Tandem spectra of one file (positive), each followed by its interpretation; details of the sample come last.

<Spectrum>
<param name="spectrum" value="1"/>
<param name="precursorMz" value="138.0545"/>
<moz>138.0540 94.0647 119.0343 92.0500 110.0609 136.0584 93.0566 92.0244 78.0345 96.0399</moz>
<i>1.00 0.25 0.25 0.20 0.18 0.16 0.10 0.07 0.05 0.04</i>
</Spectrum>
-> Precursor loses CO2 to 94.0647, CH2O2 to 92.0500. Composition C7H8NO2+; not identified further. This scan alone may not settle the call. It comes off at 19 s.

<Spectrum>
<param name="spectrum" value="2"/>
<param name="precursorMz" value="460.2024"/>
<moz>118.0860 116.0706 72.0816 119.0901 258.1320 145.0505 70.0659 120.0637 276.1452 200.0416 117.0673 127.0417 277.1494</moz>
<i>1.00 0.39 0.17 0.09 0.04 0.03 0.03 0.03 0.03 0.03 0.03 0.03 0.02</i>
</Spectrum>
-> Fragments with one fitting formula: 118.0860 C5H12NO2+, 116.0706 C5H10NO2+. It comes off at 20 s.

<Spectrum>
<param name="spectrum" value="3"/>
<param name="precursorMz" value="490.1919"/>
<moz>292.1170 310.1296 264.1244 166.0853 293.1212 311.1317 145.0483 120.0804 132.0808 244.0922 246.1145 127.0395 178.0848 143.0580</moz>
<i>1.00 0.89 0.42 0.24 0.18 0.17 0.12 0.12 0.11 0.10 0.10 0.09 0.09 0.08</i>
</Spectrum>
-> Precursor loses C12H20O10 to 166.0853. Likely formula C21H31NO12 ([M+H]+, ion C21H32NO12+). It comes off at 33 s.

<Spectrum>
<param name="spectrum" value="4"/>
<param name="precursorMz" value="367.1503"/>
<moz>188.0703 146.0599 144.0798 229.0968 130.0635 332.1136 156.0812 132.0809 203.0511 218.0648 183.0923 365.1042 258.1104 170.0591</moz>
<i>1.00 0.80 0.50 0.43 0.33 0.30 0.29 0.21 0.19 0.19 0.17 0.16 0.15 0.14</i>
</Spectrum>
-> Precursor loses H2O + NH3 to 332.1136. [M+H]+ of C17H22N2O7, probably 1-beta-D-Glucopyranosyl-L-tryptophan, NC(Cc1cn(C2OC(CO)C(O)C(O)C2O)c2ccccc12)C(=O)O. Estimated probability 0.71. It comes off at 51 s.
Ranked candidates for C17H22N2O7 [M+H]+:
1-beta-D-Glucopyranosyl-L-tryptophan, NC(Cc1cn(C2OC(CO)C(O)C(O)C2O)c2ccccc12)C(=O)O: 0.71
Tryptophan 2-C-mannoside, NC(Cc1c(C2OC(CO)C(O)C(O)C2O)[nH]c2ccccc12)C(=O)O: 0.09
not listed: 0.20

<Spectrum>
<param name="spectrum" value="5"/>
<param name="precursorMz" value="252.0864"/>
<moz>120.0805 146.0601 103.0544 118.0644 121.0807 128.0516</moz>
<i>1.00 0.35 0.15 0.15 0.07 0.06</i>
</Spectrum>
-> Tentatively n-carboxyacetyl-d-phenylalanine, O=C(O)CC(=O)NC(Cc1ccccc1)C(=O)O (C12H13NO5, [M+H]+). Estimated probability 0.52. It comes off at 195 s.
Ranked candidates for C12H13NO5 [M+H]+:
n-carboxyacetyl-d-phenylalanine, O=C(O)CC(=O)NC(Cc1ccccc1)C(=O)O: 0.52
not listed: 0.48

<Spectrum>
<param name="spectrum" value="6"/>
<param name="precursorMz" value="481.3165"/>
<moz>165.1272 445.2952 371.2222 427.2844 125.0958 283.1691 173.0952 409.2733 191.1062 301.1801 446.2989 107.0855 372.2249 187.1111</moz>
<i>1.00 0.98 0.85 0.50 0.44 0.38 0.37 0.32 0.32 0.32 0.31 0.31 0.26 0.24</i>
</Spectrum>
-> Precursor loses 2 H2O to 445.2952, 3 H2O to 427.2844. Fragment formulas: 445.2952 C27H41O5+, 427.2844 C27H39O4+, 165.1272 C11H17O+, 125.0958 C8H13O+. Likely Ecdysterone, CC(C)(O)CCC(O)C(C)(O)C1CCC2(O)C3=CC(=O)C4CC(O)C(O)CC4(C)C3CCC12C or a close isomer (C27H44O7, [M+H]+). Estimated probability 0.74. It comes off at 235 s.
Ranked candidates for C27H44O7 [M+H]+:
CC(C(O)C(O)CC(C)(C)O)C1CCC2(O)C3=CC(=O)C4CC(O)C(O)CC4(C)C3CCC12C: 0.30
Ecdysterone, CC(C)(O)CCC(O)C(C)(O)C1CCC2(O)C3=CC(=O)C4CC(O)C(O)CC4(C)C3CCC12C: 0.30
CC(C1CCC2(O)C3=CC(=O)C4CC(O)C(O)CC4(C)C3CCC12C)C(O)(O)CCC(C)(C)O: 0.04
25S-Inokosterone, CC(CO)CCC(O)C(C)(O)C1CCC2(O)C3=CC(=O)C4CC(O)C(O)CC4(C)C3CCC12C: 0.04
not listed: 0.32

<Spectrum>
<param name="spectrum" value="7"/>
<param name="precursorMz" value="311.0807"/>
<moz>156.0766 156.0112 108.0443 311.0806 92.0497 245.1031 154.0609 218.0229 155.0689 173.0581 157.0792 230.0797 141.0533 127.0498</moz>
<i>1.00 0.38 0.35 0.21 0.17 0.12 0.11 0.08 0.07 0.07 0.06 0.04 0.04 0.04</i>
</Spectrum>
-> Peaks explained: 156.0766 C6H10N3O2+, 156.0112 C6H6NO2S+, 108.0443 C6H6NO+. [M+H]+ of C12H14N4O4S, probably Sulfadimethoxine, COc1cc(NS(=O)(=O)c2ccc(N)cc2)nc(OC)n1. Estimated probability 0.79. It comes off at 262 s.
Ranked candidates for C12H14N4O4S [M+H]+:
Sulfadimethoxine, COc1cc(NS(=O)(=O)c2ccc(N)cc2)nc(OC)n1: 0.79
sulphamoprine, COc1cc(OC)nc(NS(=O)(=O)c2ccc(N)cc2)n1: 0.09
Sulfadoxine, COc1ncnc(NS(=O)(=O)c2ccc(N)cc2)c1OC: 0.05
not listed: 0.07

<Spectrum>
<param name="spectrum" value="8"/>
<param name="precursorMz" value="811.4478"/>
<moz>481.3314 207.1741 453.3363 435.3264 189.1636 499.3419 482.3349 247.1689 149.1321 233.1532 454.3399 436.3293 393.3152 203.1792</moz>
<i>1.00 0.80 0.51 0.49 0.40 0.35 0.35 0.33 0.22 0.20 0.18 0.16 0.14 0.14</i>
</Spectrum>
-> Tentatively Esculentoside C, COC(=O)C1(C)CCC2(C(=O)O)CCC3(C)C(=CCC4C5(C)CCC(OC6OCC(OC7OC(CO)C(O)C(O)C7O)C(O)C6O)C(C)(CO)C5CCC43C)C2C1 or a related isomer (C42H66O15, [M+H]+). Estimated probability 0.52. It comes off at 287 s.
Ranked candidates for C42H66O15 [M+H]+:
Esculentoside C, COC(=O)C1(C)CCC2(C(=O)O)CCC3(C)C(=CCC4C5(C)CCC(OC6OCC(OC7OC(CO)C(O)C(O)C7O)C(O)C6O)C(C)(CO)C5CCC43C)C2C1: 0.13
COC(=O)C1(C)CCC2(C(=O)OC3OC(CO)C(O)C(O)C3O)CCC3(C)C(=CCC4C5(C)CCC(OC6OCC(O)C(O)C6O)C(C)(CO)C5CCC43C)C2C1: 0.13
COC(=O)C1(C)CCC2(C(=O)O)CCC3(C)C(=CCC4C5(C)CCC(OC6OCC(O)C(O)C6OC6OC(CO)C(O)C(O)C6O)C(C)(CO)C5CCC43C)C2C1: 0.07
not listed: 0.67

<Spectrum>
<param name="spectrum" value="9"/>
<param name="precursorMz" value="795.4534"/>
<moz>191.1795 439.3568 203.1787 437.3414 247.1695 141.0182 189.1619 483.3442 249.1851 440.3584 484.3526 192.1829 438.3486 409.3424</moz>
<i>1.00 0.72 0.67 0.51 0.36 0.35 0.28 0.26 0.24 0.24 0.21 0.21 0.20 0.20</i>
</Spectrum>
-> Likely Wedelin, CC1(C)CCC2(C(=O)OC3OC(CO)C(O)C(O)C3O)CCC3(C)C(=CCC4C5(C)CCC(OC6OC(C(=O)O)C(O)C(O)C6O)C(C)(C)C5CCC43C)C2C1 or a close isomer (C42H66O14, [M+H]+). Class: Prenol lipids. Estimated probability 0.84. It comes off at 304 s.
Ranked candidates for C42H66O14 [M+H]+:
Wedelin, CC1(C)CCC2(C(=O)OC3OC(CO)C(O)C(O)C3O)CCC3(C)C(=CCC4C5(C)CCC(OC6OC(C(=O)O)C(O)C(O)C6O)C(C)(C)C5CCC43C)C2C1: 0.20
Zingibroside R1, CC1(C)CCC2(C(=O)O)CCC3(C)C(=CCC4C5(C)CCC(OC6OC(C(=O)O)C(O)C(O)C6OC6OC(CO)C(O)C(O)C6O)C(C)(C)C5CCC43C)C2C1: 0.11
CC1CCC2(C(=O)OC3OC(CO)C(O)C(O)C3O)CCC3(C)C(=CCC4C5(C)CCC(OC6OC(C(=O)O)C(O)C(O)C6O)C(C)(C)C5CCC43C)C2C1C: 0.04
CC1(C)CCC2(C(=O)OC3OC(C(=O)O)C(O)C(O)C3O)CCC3(C)C(=CCC4C5(C)CCC(OC6OC(CO)C(O)C(O)C6O)C(C)(C)C5CCC43C)C2C1 (in silico): 0.03
CC1(C)CCC2(C(=O)O)CCC3(C)C(=CCC4C5(C)CCC(OC6OC(C(=O)O)C(O)C(OC7OC(CO)C(O)C(O)C7O)C6O)C(C)(C)C5CCC43C)C2C1: 0.03
not listed: 0.59

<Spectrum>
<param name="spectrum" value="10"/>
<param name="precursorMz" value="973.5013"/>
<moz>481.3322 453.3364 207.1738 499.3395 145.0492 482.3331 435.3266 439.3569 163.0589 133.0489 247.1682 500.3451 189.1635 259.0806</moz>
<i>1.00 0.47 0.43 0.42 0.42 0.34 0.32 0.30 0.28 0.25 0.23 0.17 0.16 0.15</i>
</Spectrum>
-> Tentatively COC(=O)C1(C)CCC2(C(=O)OC3OC(CO)C(O)C(O)C3O)CCC3(C)C(=CCC4C5(C)CCC(OC6OCC(O)C(OC7OC(CO)C(O)C(O)C7O)C6O)C(C)(CO)C5CCC43C)C2C1 or a related isomer (C48H76O20, [M+H]+). Estimated probability 0.52. It comes off at 317 s.
Ranked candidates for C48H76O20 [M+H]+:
Esculentoside L, COC(=O)C1(C)CCC2(C(=O)OC3OC(CO)C(O)C(O)C3O)CCC3(C)C(=CCC4C5(C)CCC(OC6OCC(OC7OC(CO)C(O)C(O)C7O)C(O)C6O)C(C)(CO)C5CCC43C)C2C1: 0.15
COC(=O)C1(C)CCC2(C(=O)OC3OC(CO)C(O)C(O)C3O)CCC3(C)C(=CCC4C5(C)CCC(OC6OCC(O)C(OC7OC(CO)C(O)C(O)C7O)C6O)C(C)(CO)C5CCC43C)C2C1: 0.03
COC(=O)C1(C)CCC2(C(=O)OC3OC(CO)C(O)C(O)C3O)CCC3(C)C(=CCC4C5(C)CCC(OC6OCC(O)C(O)C6OC6OC(CO)C(O)C(O)C6O)C(C)(CO)C5CCC43C)C2C1: 0.03
not listed: 0.79

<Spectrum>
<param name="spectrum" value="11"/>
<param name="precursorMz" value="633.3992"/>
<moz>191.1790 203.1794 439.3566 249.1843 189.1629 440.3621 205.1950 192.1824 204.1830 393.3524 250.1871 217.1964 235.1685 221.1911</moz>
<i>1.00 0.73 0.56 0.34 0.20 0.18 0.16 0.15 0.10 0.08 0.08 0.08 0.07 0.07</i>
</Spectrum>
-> Likely Calenduloside E, CC1(C)CCC2(C(=O)O)CCC3(C)C(=CCC4C5(C)CCC(OC6OC(C(=O)O)C(O)C(O)C6O)C(C)(C)C5CCC43C)C2C1 or a close isomer (C36H56O9, [M+H]+). Estimated probability 0.79. It comes off at 328 s.
Ranked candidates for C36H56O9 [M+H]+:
Calenduloside E, CC1(C)CCC2(C(=O)O)CCC3(C)C(=CCC4C5(C)CCC(OC6OC(C(=O)O)C(O)C(O)C6O)C(C)(C)C5CCC43C)C2C1: 0.79
CC1CCC2(C(=O)O)CCC3(C)C(=CCC4C5(C)CCC(OC(=O)C(O)C(O)C(O)C(O)C=O)C(C)(C)C5CCC43C)C2C1C: 0.04
not listed: 0.17

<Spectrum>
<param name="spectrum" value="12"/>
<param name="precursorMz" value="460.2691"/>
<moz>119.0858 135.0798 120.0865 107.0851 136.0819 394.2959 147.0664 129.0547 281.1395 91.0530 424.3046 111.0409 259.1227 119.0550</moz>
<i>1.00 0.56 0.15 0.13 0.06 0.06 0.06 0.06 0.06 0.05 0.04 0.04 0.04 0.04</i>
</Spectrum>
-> Ion formula probably C26H38NO6+. This scan alone may not settle the call. Estimated probability 0.70. It comes off at 379 s.

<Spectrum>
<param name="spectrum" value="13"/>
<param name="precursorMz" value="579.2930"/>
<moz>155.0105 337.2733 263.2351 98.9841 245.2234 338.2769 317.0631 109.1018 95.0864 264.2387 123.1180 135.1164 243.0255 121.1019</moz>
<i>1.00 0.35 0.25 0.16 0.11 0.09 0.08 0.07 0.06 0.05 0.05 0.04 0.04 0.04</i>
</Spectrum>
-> Assigned ions: 337.2733 C21H37O3+, 317.0631 C9H18O10P+, 155.0105 C3H8O5P+, 98.9841 H4O4P+. Ion formula probably C27H48O11P+. Estimated probability 0.80. It comes off at 395 s.

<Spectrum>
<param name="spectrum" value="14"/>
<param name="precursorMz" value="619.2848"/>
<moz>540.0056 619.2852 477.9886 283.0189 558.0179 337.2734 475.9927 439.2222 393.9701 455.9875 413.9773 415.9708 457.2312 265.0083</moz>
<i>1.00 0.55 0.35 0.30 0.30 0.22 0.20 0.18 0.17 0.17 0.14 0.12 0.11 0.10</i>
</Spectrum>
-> Precursor loses C6H10O5 to 457.2312, C6H12O6 to 439.2222. Composition C27H49NaO12P+; not identified further. This scan alone may not settle the call. Much of the strong signal is not assigned to this ion. It comes off at 396 s.

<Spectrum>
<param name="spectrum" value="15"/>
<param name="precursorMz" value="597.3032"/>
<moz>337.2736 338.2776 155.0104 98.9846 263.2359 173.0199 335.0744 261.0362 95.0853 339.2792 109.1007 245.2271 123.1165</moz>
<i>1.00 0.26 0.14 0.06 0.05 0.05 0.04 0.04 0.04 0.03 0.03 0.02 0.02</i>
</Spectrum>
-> Tentatively the lipid LPI 18:2 (C27H49O12P, [M+H]+). Estimated probability 0.67. It comes off at 397 s.

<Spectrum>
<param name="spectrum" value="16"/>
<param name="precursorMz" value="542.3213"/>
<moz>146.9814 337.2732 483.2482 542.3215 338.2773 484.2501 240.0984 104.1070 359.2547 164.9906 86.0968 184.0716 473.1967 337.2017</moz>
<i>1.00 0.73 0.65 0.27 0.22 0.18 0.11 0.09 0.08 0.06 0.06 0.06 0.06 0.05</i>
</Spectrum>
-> Precursor loses C3H9N to 483.2482. Likely formula C26H50NO7P ([M+Na]+, ion C26H50NNaO7P+). Estimated probability 0.99. It comes off at 404 s.

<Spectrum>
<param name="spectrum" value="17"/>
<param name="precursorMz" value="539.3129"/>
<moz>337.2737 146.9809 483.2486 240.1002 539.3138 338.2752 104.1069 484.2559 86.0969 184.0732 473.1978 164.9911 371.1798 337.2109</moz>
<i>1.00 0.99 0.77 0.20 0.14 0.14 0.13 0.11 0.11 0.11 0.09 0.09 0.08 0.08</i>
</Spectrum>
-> Precursor loses C4H8 to 483.2486. Fragments with one fitting formula: 104.1069 C5H14NO+, 86.0969 C5H12N+. It comes off at 404 s.

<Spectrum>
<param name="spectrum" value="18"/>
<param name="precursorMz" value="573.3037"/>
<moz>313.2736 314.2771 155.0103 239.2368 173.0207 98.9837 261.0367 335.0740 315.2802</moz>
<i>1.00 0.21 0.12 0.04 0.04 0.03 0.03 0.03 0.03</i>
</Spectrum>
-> Likely the lipid LPI 16:0 (C25H49O12P, [M+H]+). Estimated probability 0.90. It comes off at 406 s.

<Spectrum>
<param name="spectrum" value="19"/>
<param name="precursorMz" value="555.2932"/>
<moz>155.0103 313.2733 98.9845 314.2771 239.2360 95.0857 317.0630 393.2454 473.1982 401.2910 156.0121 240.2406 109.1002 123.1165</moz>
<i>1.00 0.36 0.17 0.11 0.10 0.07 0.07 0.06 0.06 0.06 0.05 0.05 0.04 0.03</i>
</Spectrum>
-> Likely the lipid LPI 16:0 (C25H49O12P, [M+H-H2O]+). Estimated probability 0.74. It comes off at 407 s.

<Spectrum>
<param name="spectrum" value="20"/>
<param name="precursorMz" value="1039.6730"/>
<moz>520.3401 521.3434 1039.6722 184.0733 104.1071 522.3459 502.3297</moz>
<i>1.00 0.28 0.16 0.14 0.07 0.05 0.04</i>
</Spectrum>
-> Ion formula probably C52H101N2O14P2+. Much of the strong signal is not assigned to this ion. It comes off at 410 s.

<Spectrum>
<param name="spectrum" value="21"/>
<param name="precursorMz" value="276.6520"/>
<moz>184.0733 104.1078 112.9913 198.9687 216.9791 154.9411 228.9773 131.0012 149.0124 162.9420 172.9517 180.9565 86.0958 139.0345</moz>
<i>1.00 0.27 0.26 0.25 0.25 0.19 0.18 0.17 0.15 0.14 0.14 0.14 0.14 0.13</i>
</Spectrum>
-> Not annotated. It comes off at 421 s.

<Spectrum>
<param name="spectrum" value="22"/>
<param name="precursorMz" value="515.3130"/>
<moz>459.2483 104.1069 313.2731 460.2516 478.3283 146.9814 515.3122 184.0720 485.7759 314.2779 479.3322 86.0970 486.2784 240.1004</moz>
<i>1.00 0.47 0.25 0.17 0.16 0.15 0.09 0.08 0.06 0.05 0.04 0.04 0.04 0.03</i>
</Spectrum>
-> Precursor loses C4H8 to 459.2483. Fragments with one fitting formula: 104.1069 C5H14NO+. Often a marker: 104.1069 (choline); isomers are possible. It comes off at 421 s.

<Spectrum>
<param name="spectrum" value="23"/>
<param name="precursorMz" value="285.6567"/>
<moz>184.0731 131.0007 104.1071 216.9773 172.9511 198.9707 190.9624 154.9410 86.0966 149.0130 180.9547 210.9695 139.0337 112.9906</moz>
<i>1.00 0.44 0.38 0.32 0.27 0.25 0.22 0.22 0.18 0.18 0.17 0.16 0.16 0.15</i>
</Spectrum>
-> Not annotated. It comes off at 422 s.

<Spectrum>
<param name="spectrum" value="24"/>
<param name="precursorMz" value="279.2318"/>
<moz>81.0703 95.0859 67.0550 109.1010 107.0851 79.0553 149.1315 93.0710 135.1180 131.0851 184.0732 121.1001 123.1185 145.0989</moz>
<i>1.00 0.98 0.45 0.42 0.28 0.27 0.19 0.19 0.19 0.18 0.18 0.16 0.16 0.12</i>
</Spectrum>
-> Composition C18H31O2+; not identified further. This scan alone may not settle the call. Estimated probability 0.98. It comes off at 424 s.

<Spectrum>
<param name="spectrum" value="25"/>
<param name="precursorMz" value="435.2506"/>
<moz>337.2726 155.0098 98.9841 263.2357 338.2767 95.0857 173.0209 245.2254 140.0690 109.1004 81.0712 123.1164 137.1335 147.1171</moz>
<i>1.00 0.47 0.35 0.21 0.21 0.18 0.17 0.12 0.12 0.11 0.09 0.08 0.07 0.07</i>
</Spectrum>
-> Precursor loses H3PO4 to 337.2726. Tentatively the lipid LPA 18:2 (C21H39O7P, [M+H]+). Estimated probability 0.57. It comes off at 430 s.

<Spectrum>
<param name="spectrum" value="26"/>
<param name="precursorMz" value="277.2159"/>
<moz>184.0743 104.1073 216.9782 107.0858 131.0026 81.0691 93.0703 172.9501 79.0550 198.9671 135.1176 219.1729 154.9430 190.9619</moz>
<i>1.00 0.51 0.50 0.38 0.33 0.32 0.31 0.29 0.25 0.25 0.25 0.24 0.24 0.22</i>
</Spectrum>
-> Fragments with one fitting formula: 107.0858 C8H11+, 93.0703 C7H9+, 81.0691 C6H9+. It comes off at 431 s.

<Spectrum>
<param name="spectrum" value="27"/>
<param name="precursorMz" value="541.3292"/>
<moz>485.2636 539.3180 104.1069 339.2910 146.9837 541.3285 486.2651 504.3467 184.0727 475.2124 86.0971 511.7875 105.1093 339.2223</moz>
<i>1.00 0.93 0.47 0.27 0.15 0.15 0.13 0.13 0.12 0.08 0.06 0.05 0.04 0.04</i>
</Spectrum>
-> Ion formula probably C29H50O7P+. Another ion of the same compound would help confirm this. It comes off at 433 s.

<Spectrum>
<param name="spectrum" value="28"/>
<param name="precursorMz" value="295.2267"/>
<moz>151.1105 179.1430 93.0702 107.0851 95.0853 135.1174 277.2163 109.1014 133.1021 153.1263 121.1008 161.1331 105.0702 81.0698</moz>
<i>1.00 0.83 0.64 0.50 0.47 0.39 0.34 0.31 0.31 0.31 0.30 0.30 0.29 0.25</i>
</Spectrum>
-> Precursor loses H2O to 277.2163. Composition C18H31O3+; not identified further. Estimated probability 1.00. It comes off at 434 s.

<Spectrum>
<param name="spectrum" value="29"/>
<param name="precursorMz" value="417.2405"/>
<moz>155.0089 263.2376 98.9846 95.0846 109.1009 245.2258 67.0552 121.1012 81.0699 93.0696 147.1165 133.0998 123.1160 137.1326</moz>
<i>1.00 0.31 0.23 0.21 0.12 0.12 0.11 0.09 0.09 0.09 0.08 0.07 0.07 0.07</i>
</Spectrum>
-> Ion formula probably C21H38O6P+. It comes off at 445 s.

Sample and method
Source given for the study: food metagenome
Mass spectrometer: maXis
Method: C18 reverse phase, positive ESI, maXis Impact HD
Material: food
Extract: ethanol-water
Study: GFOP - Food - Plate1-26;28
